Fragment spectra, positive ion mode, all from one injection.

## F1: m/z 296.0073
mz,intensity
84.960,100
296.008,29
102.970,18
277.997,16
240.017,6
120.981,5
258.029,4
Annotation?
Reads as inorganic or metal-containing ion. This scan alone may not settle the call. It comes off at 2.1 min.

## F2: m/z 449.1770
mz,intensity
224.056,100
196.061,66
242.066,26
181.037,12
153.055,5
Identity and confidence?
Likely formula C18H25NO11 ([M+NH4]+, ion C18H29N2O11+). It comes off at 2.0 min.
Peak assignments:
- m/z 153.055 C8H9O3+
- m/z 181.037 C8H7NO4+•
- m/z 196.061 C9H10NO4+
- m/z 224.056 C10H10NO5+
- m/z 242.066 C10H12NO6+

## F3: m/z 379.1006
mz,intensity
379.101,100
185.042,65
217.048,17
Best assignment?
Likely formula C16H20O9 ([M+Na]+, ion C16H20NaO9+). It comes off at 1.9 min.
Peak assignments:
- m/z 185.042 C6H10NaO5+
- m/z 217.048 C10H10NaO4+
- m/z 379.101 precursor
Chance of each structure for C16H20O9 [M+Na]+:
- 0.30 COc1cc(C=CC(=O)O)ccc1OC1OC(CO)C(O)C(O)C1O
- 0.11 COc1ccc(C=CC(=O)O)cc1OC1OC(CO)C(O)C(O)C1O
- 0.10 Gentiopicroside, C=CC1C2=CCOC(=O)C2=COC1OC1OC(CO)C(O)C(O)C1O
- 0.04 COc1ccc(C=CC(=O)O)c(OC2OC(CO)C(O)C(O)C2O)c1
- 0.45 none of these

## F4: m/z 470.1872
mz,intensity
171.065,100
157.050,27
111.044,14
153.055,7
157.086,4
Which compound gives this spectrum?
Likely formula C18H28O13 ([M+NH4]+, ion C18H32NO13+). It comes off at 1.9 min.
Peak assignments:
- m/z 111.044 C6H7O2+
- m/z 153.055 C8H9O3+
- m/z 157.050 C7H9O4+
- m/z 157.086 C8H13O3+
- m/z 171.065 C8H11O4+

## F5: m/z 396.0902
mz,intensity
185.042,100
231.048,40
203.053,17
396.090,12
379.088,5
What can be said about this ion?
[M+Na]+ of C15H19NO10; probably DIMBOA + O-Hex, COc1ccc2c(c1)OC(OC1OC(CO)C(O)C(O)C1O)C(=O)N2O or a near isomer. It comes off at 2.0 min.
Peak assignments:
- m/z 185.042 C6H10NaO5+
- m/z 203.053 C6H12NaO6+
- m/z 231.048 C7H12NaO7+
- m/z 396.090 precursor
Chance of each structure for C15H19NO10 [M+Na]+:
- 0.86 DIMBOA + O-Hex, COc1ccc2c(c1)OC(OC1OC(CO)C(O)C(O)C1O)C(=O)N2O
- 0.14 none of these

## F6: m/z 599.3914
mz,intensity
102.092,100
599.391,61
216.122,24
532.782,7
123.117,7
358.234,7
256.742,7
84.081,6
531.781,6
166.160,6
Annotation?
Fragments with one fitting formula: 123.117 C9H15+, 102.092 C5H12NO+, 84.081 C5H10N+. Candidate ion formulas, none certain: C31H55N2O9+ 0.25. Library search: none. It comes off at 2.2 min.

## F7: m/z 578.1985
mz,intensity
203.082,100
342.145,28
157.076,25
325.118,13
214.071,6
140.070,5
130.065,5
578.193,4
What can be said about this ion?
Fragments with one fitting formula: 157.076 C10H9N2+. Candidate ion formulas, none certain: C26H32N3O12+ 0.46. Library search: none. It comes off at 2.1 min.

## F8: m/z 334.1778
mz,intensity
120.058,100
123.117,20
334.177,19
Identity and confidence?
Likely formula C16H28ClNO4 ([M+H]+, ion C16H29ClNO4+). It comes off at 2.2 min.
Peak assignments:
- m/z 120.058 C5H11ClN+
- m/z 123.117 C9H15+
- m/z 334.177 precursor
Chance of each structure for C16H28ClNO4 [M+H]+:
- 0.14 CC1(C)CC(OC(=O)CCCC(=O)O)CC(C)(C)N1CCCl (in silico)
- 0.86 none of these

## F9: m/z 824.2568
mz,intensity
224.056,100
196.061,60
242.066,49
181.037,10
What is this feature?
Best ion formula, uncertain: C32H46N3O22+. This ion alone may not settle the call. It comes off at 2.0 min.
Peak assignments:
- m/z 181.037 C8H7NO4+•
- m/z 196.061 C9H10NO4+
- m/z 224.056 C10H10NO5+
- m/z 242.066 C10H12NO6+

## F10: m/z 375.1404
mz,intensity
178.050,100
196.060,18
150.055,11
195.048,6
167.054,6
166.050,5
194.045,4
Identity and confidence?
Tentatively HMBOA + O-Hex, COc1ccc2c(c1)OC(OC1OC(CO)C(O)C(O)C1O)C(=O)N2 or a related isomer (C15H19NO9, [M+NH4]+). It comes off at 1.9 min.
Peak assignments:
- m/z 150.055 C8H8NO2+
- m/z 166.050 C8H8NO3+
- m/z 178.050 C9H8NO3+
- m/z 194.045 C9H8NO4+
- m/z 196.060 C9H10NO4+
Chance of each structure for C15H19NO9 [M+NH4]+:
- 0.70 HMBOA + O-Hex, COc1ccc2c(c1)OC(OC1OC(CO)C(O)C(O)C1O)C(=O)N2
- 0.05 CON1C(=O)C(OC2OC(CO)C(O)C(O)C2O)Oc2ccccc21
- 0.04 COc1ccc2c(c1)OC(C1OC(CO)C(O)C(O)C1O)C(=O)N2O
- 0.21 none of these

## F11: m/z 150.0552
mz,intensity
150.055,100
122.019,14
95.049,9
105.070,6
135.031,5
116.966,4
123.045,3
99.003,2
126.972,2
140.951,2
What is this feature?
Best ion formula, uncertain: C8H8NO2+. It comes off at 2.1 min.

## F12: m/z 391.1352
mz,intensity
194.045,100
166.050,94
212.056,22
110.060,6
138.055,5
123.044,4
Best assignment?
[M+NH4]+ of C15H19NO10; probably DIMBOA + O-Hex, COc1ccc2c(c1)OC(OC1OC(CO)C(O)C(O)C1O)C(=O)N2O or a near isomer. Likely class: Organooxygen compounds. It comes off at 2.0 min.
Peak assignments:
- m/z 110.060 C6H8NO+
- m/z 123.044 C7H7O2+
- m/z 138.055 C7H8NO2+
- m/z 166.050 C8H8NO3+
- m/z 194.045 C9H8NO4+
- m/z 212.056 C9H10NO5+
Chance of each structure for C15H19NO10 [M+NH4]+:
- 0.90 DIMBOA + O-Hex, COc1ccc2c(c1)OC(OC1OC(CO)C(O)C(O)C1O)C(=O)N2O
- 0.10 none of these

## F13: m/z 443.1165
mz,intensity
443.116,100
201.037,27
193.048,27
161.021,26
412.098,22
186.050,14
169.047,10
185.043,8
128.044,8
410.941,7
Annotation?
Likely formula C17H24O12 ([M+Na]+, ion C17H24NaO12+). It comes off at 1.8 min.
Peak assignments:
- m/z 161.021 C7H6NaO3+
- m/z 169.047 C6H10NaO4+
- m/z 185.043 C6H10NaO5+
- m/z 193.048 C8H10NaO4+
- m/z 201.037 C6H10NaO6+
- m/z 412.098 C16H21NaO11+•
- m/z 443.116 precursor

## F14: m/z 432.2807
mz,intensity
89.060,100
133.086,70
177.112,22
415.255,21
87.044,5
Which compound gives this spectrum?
Likely Nonaethylene glycol, OCCOCCOCCOCCOCCOCCOCCOCCOCCO (C18H38O10, [M+NH4]+). Likely class: Organooxygen compounds. It comes off at 2.1 min.
Peak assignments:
- m/z 87.044 C4H7O2+
- m/z 89.060 C4H9O2+ (piece *CCOCCO)
- m/z 133.086 C6H13O3+ (piece *CCOCCOCCO)
- m/z 177.112 C8H17O4+ (piece *CCOCCOCCOCCO)
- m/z 415.255 C18H39O10+ loss of NH3
Chance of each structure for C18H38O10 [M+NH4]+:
- 0.88 Nonaethylene glycol, OCCOCCOCCOCCOCCOCCOCCOCCOCCO
- 0.12 none of these

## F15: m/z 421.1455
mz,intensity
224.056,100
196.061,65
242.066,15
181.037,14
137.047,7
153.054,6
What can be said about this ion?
[M+NH4]+ of C16H21NO11; probably COc1ccc2c(c1OC)OC(OC1OC(CO)C(O)C(O)C1O)C(=O)N2O or a near isomer. Likely class: Organooxygen compounds. It comes off at 2.0 min.
Peak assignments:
- m/z 153.054 C8H9O3+
- m/z 181.037 C8H7NO4+•
- m/z 196.061 C9H10NO4+
- m/z 224.056 C10H10NO5+
- m/z 242.066 C10H12NO6+
Chance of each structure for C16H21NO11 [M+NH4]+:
- 0.72 COc1ccc2c(c1OC)OC(OC1OC(CO)C(O)C(O)C1O)C(=O)N2O
- 0.28 none of these

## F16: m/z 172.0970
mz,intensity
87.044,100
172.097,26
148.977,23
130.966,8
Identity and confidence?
Composition C8H14NO3+; not identified further. This scan alone may not settle the call. It comes off at 2.1 min.
Peak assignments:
- m/z 87.044 C4H7O2+ loss of C4H7NO
- m/z 172.097 precursor

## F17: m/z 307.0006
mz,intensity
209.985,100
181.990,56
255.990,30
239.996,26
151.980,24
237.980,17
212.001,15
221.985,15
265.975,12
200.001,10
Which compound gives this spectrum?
Likely iron adduct ion: FeC11H11N2O5+. It comes off at 2.1 min.

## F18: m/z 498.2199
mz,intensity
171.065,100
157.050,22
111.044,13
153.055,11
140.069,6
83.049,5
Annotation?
Likely formula C20H32O13 ([M+NH4]+, ion C20H36NO13+). It comes off at 1.9 min.
Peak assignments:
- m/z 83.049 C5H7O+
- m/z 111.044 C6H7O2+
- m/z 153.055 C8H9O3+
- m/z 157.050 C7H9O4+
- m/z 171.065 C8H11O4+

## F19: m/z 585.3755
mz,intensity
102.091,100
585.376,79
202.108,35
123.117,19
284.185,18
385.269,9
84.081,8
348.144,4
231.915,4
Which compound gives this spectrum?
Best ion formula, uncertain: C30H53N2O9+. It comes off at 1.8 min.
Peak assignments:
- m/z 84.081 C5H10N+
- m/z 102.091 C5H12NO+
- m/z 123.117 C9H15+
- m/z 202.108 C9H16NO4+
- m/z 284.185 C15H26NO4+
- m/z 385.269 C20H37N2O5+
- m/z 585.376 precursor
Chance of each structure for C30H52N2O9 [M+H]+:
- 0.10 CC1(C)CC(OC(=O)CCC(=O)OC2CC(C)(C)N(CCOC(=O)CCC(=O)O)C(C)(C)C2)CC(C)(C)N1CCO (in silico)
- 0.90 none of these

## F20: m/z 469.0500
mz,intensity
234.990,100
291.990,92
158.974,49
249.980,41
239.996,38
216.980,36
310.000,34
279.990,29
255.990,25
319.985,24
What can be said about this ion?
Likely iron adduct ion: FeC12H21N4O12+. It comes off at 2.0 min.

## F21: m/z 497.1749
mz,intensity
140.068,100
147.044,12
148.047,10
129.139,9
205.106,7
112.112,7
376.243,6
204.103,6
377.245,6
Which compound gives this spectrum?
Fragments with one fitting formula: 129.139 C7H17N2+, 112.112 C7H14N+. No confident formula. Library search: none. It comes off at 1.9 min.

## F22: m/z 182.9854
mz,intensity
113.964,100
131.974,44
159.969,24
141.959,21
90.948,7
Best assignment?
Reads as inorganic or metal-containing ion. It comes off at 1.8 min.

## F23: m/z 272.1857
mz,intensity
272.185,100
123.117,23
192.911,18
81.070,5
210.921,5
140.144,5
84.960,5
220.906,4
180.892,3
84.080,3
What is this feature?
Likely formula C14H25NO4 ([M+H]+, ion C14H26NO4+). It comes off at 1.8 min.
Peak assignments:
- m/z 81.070 C6H9+
- m/z 84.080 C5H10N+
- m/z 123.117 C9H15+
- m/z 140.144 C9H18N+
- m/z 272.185 precursor
Chance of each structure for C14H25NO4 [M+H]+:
- 0.30 CC1(C)CC(OC(=O)CCCC(=O)O)CC(C)(C)N1
- 0.22 COC(=O)CCC(=O)OC1CC(C)(C)NC(C)(C)C1
- 0.06 CC(CC(=O)OC1CC(C)(C)NC(C)(C)C1)C(=O)O
- 0.42 none of these

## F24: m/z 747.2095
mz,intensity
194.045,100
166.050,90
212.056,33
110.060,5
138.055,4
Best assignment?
Best ion formula, uncertain: C30H39N2O20+. Likely class: Organooxygen compounds. It comes off at 2.0 min.
Peak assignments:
- m/z 110.060 C6H8NO+
- m/z 138.055 C7H8NO2+
- m/z 166.050 C8H8NO3+
- m/z 194.045 C9H8NO4+
- m/z 212.056 C9H10NO5+
Chance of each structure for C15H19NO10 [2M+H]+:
- 0.30 DIMBOA + O-Hex, COc1ccc2c(c1)OC(OC1OC(CO)C(O)C(O)C1O)C(=O)N2O
- 0.70 none of these

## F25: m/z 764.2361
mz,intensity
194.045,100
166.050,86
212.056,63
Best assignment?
Tentatively DIMBOA + O-Hex, COc1ccc2c(c1)OC(OC1OC(CO)C(O)C(O)C1O)C(=O)N2O or a related isomer (C15H19NO10, [2M+NH4]+). This ion alone may not settle the call. It comes off at 2.0 min.
Peak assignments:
- m/z 166.050 C8H8NO3+
- m/z 194.045 C9H8NO4+
- m/z 212.056 C9H10NO5+

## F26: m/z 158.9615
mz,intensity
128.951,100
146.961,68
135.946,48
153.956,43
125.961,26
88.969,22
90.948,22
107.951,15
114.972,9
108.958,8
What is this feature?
Reads as inorganic or metal-containing ion. It comes off at 1.9 min.

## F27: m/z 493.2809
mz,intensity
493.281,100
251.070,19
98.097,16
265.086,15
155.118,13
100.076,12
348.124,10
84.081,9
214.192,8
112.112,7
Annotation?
Tentatively O=C1C2c3cc(ccc3OC2c2ccc(O)cc2)C2CC(O)=NCCCN1CCCCNCCCN2 or a related isomer (C28H36N4O4, [M+H]+). It comes off at 2.0 min.
Peak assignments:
- m/z 84.081 C5H10N+
- m/z 98.097 C6H12N+
- m/z 100.076 C5H10NO+
- m/z 112.112 C7H14N+
- m/z 155.118 C8H15N2O+
- m/z 214.192 C11H24N3O+
- m/z 251.070 C16H11O3+
- m/z 265.086 C17H13O3+
- m/z 348.124 C21H18NO4+
- m/z 493.281 precursor
Chance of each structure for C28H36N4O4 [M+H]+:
- 0.28 O=C1C2c3cc(ccc3OC2c2ccc(O)cc2)C2CC(O)=NCCCN1CCCCNCCCN2
- 0.17 O=C1CC2NCCCNCCCCN(CCCN1)C(=O)C=Cc1ccc(O)c(c1)Oc1ccc2cc1
- 0.05 O=C1CC2NCCCCNCCCN(CCCN1)C(=O)C1c3cc2ccc3OC1c1ccc(O)cc1
- 0.04 O=C1CC2NCCCNCCCCN(CCCN1)C(=O)C1c3c(cccc32)OC1c1ccc(O)cc1
- 0.46 none of these

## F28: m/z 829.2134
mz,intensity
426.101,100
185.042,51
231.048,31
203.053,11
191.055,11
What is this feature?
Best ion formula, uncertain: C32H42N2NaO22+. Likely class: Organooxygen compounds. It comes off at 2.0 min.
Peak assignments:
- m/z 185.042 C6H10NaO5+
- m/z 191.055 C7H11O6+
- m/z 203.053 C6H12NaO6+
- m/z 231.048 C7H12NaO7+
- m/z 426.101 C16H21NNaO11+

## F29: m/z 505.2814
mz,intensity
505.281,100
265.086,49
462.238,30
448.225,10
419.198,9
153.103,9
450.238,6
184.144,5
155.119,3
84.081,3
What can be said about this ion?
Best ion formula, uncertain: C29H37N4O4+. It comes off at 2.2 min.
Peak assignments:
- m/z 84.081 C5H10N+
- m/z 153.103 C8H13N2O+
- m/z 155.119 C8H15N2O+
- m/z 184.144 C9H18N3O+
- m/z 265.086 C17H13O3+
- m/z 419.198 C25H27N2O4+ loss of C4H10N2
- m/z 448.225 C26H30N3O4+ loss of C3H7N
- m/z 450.238 C26H32N3O4+ loss of C3H5N
- m/z 462.238 C27H32N3O4+ loss of C2H5N
- m/z 505.281 precursor

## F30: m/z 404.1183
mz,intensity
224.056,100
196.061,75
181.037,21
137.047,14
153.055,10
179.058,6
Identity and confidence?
Tentatively COc1ccc2c(c1OC)OC(OC1OC(CO)C(O)C(O)C1O)C(=O)N2O or a related isomer (C16H21NO11, [M+H]+). Likely class: Organooxygen compounds. It comes off at 2.0 min.
Peak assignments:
- m/z 137.047 C7H7NO2+•
- m/z 153.055 C8H9O3+
- m/z 181.037 C8H7NO4+•
- m/z 196.061 C9H10NO4+
- m/z 224.056 C10H10NO5+
Chance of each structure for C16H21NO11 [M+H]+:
- 0.58 COc1ccc2c(c1OC)OC(OC1OC(CO)C(O)C(O)C1O)C(=O)N2O
- 0.03 COc1cc2c(cc1OC)N(O)C(=O)C(OC1OC(CO)C(O)C(O)C1O)O2 (in silico)
- 0.39 none of these

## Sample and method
Species: Zea mays, Bacillus subtilis
Instrument: Q-Exactive
Preparation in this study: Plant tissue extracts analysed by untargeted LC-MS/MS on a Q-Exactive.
Sample metadata: time: time point T4; material: root
Data set: Corn Time Laps II
